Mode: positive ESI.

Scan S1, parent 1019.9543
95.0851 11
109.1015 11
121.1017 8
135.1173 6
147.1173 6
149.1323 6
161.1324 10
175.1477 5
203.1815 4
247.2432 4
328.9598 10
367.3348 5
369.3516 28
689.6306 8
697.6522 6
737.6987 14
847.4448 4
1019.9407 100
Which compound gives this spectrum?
Tentative composition C72H123O2+. RT 73.5 min.
Assigned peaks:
95.0851 C7H11+
109.1015 C8H13+
121.1017 C9H13+
135.1173 C10H15+
147.1173 C11H15+
149.1323 C11H17+
161.1324 C12H17+
175.1477 C13H19+
247.2432 C18H31+
367.3348 C27H43+
369.3516 C27H45+
737.6987 C54H89+
Chance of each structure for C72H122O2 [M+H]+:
CC(C)CCCC(C)C1CCC2C3CC=C4CC(CCCCCCCCC=CCCCCCCCC(=O)OC5CCC6(C)C(=CCC7C6CCC6(C)C(C(C)CCCC(C)C)CCC76)C5)CCC4(C)C3CCC12C: 38%
not listed: 62%

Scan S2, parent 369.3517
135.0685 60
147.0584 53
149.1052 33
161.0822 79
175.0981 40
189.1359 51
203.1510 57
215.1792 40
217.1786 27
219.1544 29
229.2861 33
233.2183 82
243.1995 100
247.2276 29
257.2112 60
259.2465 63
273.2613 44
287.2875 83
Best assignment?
Composition C27H45+; not identified further. This scan alone may not settle the call. Much of the strong signal is not assigned to this ion. RT 73.5 min.

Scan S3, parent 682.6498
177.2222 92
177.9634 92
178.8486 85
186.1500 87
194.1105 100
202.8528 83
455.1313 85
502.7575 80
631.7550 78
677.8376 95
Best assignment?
Tentative composition C46H84NO2+. This scan alone may not settle the call. RT 73.9 min.

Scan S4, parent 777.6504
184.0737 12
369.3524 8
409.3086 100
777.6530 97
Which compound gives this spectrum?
Tentatively the lipid CE 26:5 (C53H86O2, [M+Na]+). This ion alone may not settle the call. RT 73.9 min.
Assigned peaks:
369.3524 C27H45+
777.6530 precursor

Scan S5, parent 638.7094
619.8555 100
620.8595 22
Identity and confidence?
Reads as inorganic or metal-containing ion. RT 74.2 min.

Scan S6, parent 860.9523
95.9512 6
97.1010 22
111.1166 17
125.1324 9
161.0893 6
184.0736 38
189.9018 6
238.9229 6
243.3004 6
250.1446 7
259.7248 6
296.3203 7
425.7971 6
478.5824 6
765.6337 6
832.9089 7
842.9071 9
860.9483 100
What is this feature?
Small ions: 125.1324 C9H17+, 111.1166 C8H15+, 97.1010 C7H13+. Formula: undetermined. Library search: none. RT 74.2 min.

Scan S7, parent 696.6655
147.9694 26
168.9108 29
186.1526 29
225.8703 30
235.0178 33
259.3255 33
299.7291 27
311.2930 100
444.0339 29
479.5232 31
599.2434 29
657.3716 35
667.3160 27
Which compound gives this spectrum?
Tentative composition C47H86NO2+. RT 74.2 min.

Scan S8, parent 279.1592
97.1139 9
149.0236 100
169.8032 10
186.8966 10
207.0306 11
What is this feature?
C16H23O4+; most likely C16H22O4 as [M+H]+. No structure assigned. Likely class: Benzene and substituted derivatives. RT 74.6 min.
Assigned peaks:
149.0236 C8H5O3+
Chance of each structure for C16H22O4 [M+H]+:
Octyl hydrogen phthalate, CCCCCCCCOC(=O)c1ccccc1C(=O)O: 28%
Diisobutyl phthalate, CC(C)COC(=O)c1ccccc1C(=O)OCC(C)C: 7%
Dibutyl phthalate, CCCCOC(=O)c1ccccc1C(=O)OCCCC: 6%
2-Methyl butyl propyl phthalate, CCCOC(=O)c1ccccc1C(=O)OCC(C)CC: 3%
not listed: 56%

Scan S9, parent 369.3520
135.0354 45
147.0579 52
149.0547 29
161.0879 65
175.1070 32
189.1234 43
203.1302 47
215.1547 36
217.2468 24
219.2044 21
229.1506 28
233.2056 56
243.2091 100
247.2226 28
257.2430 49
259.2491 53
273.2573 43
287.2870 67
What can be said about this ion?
Composition C27H45+; not identified further. This scan alone may not settle the call. Much of the strong signal is not assigned to this ion. RT 74.7 min.

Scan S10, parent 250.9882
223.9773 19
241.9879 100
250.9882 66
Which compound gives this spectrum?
Reads as inorganic or metal-containing ion. RT 74.7 min.

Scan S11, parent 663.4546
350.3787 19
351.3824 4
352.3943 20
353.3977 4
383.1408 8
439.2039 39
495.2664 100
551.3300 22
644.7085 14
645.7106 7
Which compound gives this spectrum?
[M+H]+ of C42H63O4P; probably Tris(2,4-di-tert-butylphenyl)phosphate, CC(C)(C)c1ccc(OP(=O)(Oc2ccc(C(C)(C)C)cc2C(C)(C)C)Oc2ccc(C(C)(C)C)cc2C(C)(C)C)c(C(C)(C)C)c1 or a near isomer. Likely class: Organic phosphoric acids and derivatives. RT 74.7 min.
Assigned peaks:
383.1408 C22H24O4P+
439.2039 C26H32O4P+
495.2664 C30H40O4P+
551.3300 C34H48O4P+
Chance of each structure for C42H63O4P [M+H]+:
Tris(2,4-di-tert-butylphenyl)phosphate, CC(C)(C)c1ccc(OP(=O)(Oc2ccc(C(C)(C)C)cc2C(C)(C)C)Oc2ccc(C(C)(C)C)cc2C(C)(C)C)c(C(C)(C)C)c1: 41%
tris(3,5-ditert-butylphenyl) phosphate, CC(C)(C)c1cc(OP(=O)(Oc2cc(C(C)(C)C)cc(C(C)(C)C)c2)Oc2cc(C(C)(C)C)cc(C(C)(C)C)c2)cc(C(C)(C)C)c1: 3%
not listed: 56%

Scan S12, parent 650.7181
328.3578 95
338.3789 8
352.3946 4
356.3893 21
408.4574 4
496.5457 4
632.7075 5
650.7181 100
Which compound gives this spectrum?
Tentative composition C44H92NO+. RT 74.8 min.
Assigned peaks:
328.3578 C21H46NO+
338.3789 C23H48N+
352.3946 C24H50N+
356.3893 C23H50NO+
408.4574 C28H58N+
496.5457 C33H70NO+
632.7075 C44H90N+
650.7181 precursor

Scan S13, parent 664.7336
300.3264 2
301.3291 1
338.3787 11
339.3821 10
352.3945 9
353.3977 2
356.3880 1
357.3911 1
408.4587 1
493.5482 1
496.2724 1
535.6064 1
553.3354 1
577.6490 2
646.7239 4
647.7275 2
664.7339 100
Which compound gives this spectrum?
Tentative composition C45H94NO+. RT 75.0 min.
Assigned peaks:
300.3264 C19H42NO+
338.3787 C23H48N+
352.3945 C24H50N+
356.3880 C23H50NO+
408.4587 C28H58N+
646.7239 C45H92N+
664.7339 precursor

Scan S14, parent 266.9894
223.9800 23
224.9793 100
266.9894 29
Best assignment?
Reads as inorganic or metal-containing ion. RT 75.3 min.

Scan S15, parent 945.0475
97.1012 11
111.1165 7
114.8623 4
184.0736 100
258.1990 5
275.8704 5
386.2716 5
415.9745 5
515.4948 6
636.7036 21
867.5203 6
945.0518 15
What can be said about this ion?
Small ions: 111.1165 C8H15+, 97.1012 C7H13+. Formula: undetermined. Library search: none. RT 75.4 min.

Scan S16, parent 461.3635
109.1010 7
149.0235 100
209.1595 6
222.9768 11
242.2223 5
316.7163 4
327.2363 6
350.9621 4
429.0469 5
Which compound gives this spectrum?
C29H49O4+; most likely C29H48O4 as [M+H]+. No structure assigned. Likely class: Benzene and substituted derivatives. This scan alone may not settle the call. RT 75.4 min.
Assigned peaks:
109.1010 C8H13+
149.0235 C8H5O3+
Chance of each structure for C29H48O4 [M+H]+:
1-O-decyl 2-O-undecyl benzene-1,2-dicarboxylate, CCCCCCCCCCCOC(=O)c1ccccc1C(=O)OCCCCCCCCCC: 12%
2-henicosoxycarbonylbenzoic acid, CCCCCCCCCCCCCCCCCCCCCOC(=O)c1ccccc1C(=O)O: 4%
1-O-octyl 2-O-tridecyl benzene-1,2-dicarboxylate, CCCCCCCCCCCCCOC(=O)c1ccccc1C(=O)OCCCCCCCC: 3%
not listed: 81%

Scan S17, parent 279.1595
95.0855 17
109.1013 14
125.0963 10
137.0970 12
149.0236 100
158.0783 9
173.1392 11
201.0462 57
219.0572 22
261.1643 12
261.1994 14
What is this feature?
C16H23O4+; most likely C16H22O4 as [M+H]+. No structure assigned. Likely class: Benzene and substituted derivatives. RT 75.7 min.
Assigned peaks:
95.0855 C7H11+
109.1013 C8H13+
125.0963 C8H13O+
137.0970 C9H13O+
149.0236 C8H5O3+
Chance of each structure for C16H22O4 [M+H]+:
Dibutyl phthalate, CCCCOC(=O)c1ccccc1C(=O)OCCCC: 30%
Diisobutyl phthalate, CC(C)COC(=O)c1ccccc1C(=O)OCC(C)C: 7%
not listed: 63%

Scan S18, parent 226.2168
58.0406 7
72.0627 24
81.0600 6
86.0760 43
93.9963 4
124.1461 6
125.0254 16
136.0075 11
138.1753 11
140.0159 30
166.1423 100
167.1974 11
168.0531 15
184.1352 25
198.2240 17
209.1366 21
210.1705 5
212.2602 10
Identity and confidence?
Composition C14H28NO+; not identified further. This scan alone may not settle the call. Much of the strong signal is not assigned to this ion. RT 75.9 min.

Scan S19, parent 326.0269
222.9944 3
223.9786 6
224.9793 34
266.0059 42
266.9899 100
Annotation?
Precursor loses C2H4O2 to 266.0059. Candidate ion formulas, none certain: C12H12N3O4S2+ 0.82. Top candidate: [M+H]+ of C12H11N3O4S2. If C12H12N3O4S2+: main product ions: 266.9899 C10H7N2O3S2+, 266.0059 C10H8N3O2S2+, 224.9793 C8H5N2O2S2+, 223.9786 C4H6N3O4S2+. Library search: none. RT 75.9 min.

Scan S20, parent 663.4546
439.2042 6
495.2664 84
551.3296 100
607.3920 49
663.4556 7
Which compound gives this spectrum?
Likely Tris(2,4-di-tert-butylphenyl)phosphate, CC(C)(C)c1ccc(OP(=O)(Oc2ccc(C(C)(C)C)cc2C(C)(C)C)Oc2ccc(C(C)(C)C)cc2C(C)(C)C)c(C(C)(C)C)c1 (C42H63O4P, [M+H]+). Likely class: Organic phosphoric acids and derivatives. RT 75.9 min.
Assigned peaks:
439.2042 C26H32O4P+
495.2664 C30H40O4P+
551.3296 C34H48O4P+
607.3920 C38H56O4P+
663.4556 precursor
Chance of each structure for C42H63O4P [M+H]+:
Tris(2,4-di-tert-butylphenyl)phosphate, CC(C)(C)c1ccc(OP(=O)(Oc2ccc(C(C)(C)C)cc2C(C)(C)C)Oc2ccc(C(C)(C)C)cc2C(C)(C)C)c(C(C)(C)C)c1: 80%
tris(3,5-ditert-butylphenyl) phosphate, CC(C)(C)c1cc(OP(=O)(Oc2cc(C(C)(C)C)cc(C(C)(C)C)c2)Oc2cc(C(C)(C)C)cc(C(C)(C)C)c2)cc(C(C)(C)C)c1: 4%
not listed: 16%

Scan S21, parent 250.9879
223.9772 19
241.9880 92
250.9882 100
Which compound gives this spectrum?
Reads as inorganic or metal-containing ion. This scan alone may not settle the call. RT 76.0 min.

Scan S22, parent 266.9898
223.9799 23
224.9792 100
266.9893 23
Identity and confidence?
Reads as inorganic or metal-containing ion. RT 76.3 min.

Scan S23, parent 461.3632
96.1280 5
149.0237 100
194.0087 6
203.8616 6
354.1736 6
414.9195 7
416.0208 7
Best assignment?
Tentative composition C29H49O4+. Likely class: Benzene and substituted derivatives. RT 76.4 min.
Assigned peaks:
149.0237 C8H5O3+
Chance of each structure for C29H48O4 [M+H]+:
1-O-decyl 2-O-undecyl benzene-1,2-dicarboxylate, CCCCCCCCCCCOC(=O)c1ccccc1C(=O)OCCCCCCCCCC: 20%
1-O-decyl 2-O-(9-methyldecyl) benzene-1,2-dicarboxylate, CCCCCCCCCCOC(=O)c1ccccc1C(=O)OCCCCCCCCC(C)C: 5%
1-O-hexadecyl 2-O-(3-methylbutyl) benzene-1,2-dicarboxylate, CCCCCCCCCCCCCCCCOC(=O)c1ccccc1C(=O)OCCC(C)C: 4%
CCCCCCCCCCCCCCOC(=O)c1ccccc1C(=O)OC(C)CCC(C)C: 4%
2-O-(8-methylnonyl) 1-O-undecyl benzene-1,2-dicarboxylate, CCCCCCCCCCCOC(=O)c1ccccc1C(=O)OCCCCCCCC(C)C: 3%
not listed: 64%

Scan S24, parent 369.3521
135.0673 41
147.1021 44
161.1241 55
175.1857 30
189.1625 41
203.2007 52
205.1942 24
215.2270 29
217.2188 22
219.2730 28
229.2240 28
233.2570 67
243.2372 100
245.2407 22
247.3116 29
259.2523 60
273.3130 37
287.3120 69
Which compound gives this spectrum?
Composition C27H45+; not identified further. This scan alone may not settle the call. Much of the strong signal is not assigned to this ion. RT 76.9 min.

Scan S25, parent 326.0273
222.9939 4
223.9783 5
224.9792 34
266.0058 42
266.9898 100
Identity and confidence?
Precursor loses C2H4O2 to 266.0058. Candidate ion formulas, none certain: C14H7F3NO5+ 0.35. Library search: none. RT 76.9 min.

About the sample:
Species: Homo sapiens
Acquired on: LTQ Orbitrap Velos
Sample: treatment: mock infection (no virus); method: lipidomics LC-MS/MS, positive mode, HSS T3, LTQ Orbitrap Velos; time: 12 h; material: primary lung fibroblasts
Project: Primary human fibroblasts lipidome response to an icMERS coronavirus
